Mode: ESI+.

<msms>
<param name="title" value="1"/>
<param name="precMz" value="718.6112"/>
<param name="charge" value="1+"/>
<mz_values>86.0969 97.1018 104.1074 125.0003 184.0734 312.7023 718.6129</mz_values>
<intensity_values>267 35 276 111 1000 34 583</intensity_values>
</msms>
Small ions: 104.1074 C5H14NO+, 86.0969 C5H12N+. No confident formula. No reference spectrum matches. RT = 5.9 min

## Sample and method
Instrument: Q Exactive
Sample metadata: run type: blank
Dataset: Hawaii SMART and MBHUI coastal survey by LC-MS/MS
